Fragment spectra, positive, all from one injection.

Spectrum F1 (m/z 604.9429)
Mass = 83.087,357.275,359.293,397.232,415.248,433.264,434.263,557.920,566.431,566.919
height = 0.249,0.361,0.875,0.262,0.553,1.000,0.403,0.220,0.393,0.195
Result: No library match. Formula: undetermined. Small ions: 83.087 C6H11+. Retention time: 496 s.

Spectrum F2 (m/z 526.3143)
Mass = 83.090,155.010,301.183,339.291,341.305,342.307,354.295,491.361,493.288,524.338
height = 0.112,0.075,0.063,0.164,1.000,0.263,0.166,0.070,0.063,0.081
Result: Ion formula probably C24H49NO9P+. Class: Glycerophospholipids. Retention time: 496 s.
Assigned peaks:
- 341.305 = C21H41O3+
- 339.291 = C21H39O3+
- 155.010 = C3H8O5P+

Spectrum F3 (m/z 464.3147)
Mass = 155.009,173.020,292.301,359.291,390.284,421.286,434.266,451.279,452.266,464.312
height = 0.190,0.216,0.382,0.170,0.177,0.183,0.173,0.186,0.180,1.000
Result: The ion is C23H47NO6P+. A better scan would help confirm this. Retention time: 496 s.

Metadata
Organism or sample type: Mus musculus
Acquired on: maXis
Run details: genotype: Pigr knockout; time: 6 months; health: T1d, NASH driven HCC; treatment: high-fat diet; material: feces; antibiotics: none; method: reverse phase C18, ESI positive, maXis Impact HD; extract: ethanol-water (9:1); strain: C57Bl/6
Title: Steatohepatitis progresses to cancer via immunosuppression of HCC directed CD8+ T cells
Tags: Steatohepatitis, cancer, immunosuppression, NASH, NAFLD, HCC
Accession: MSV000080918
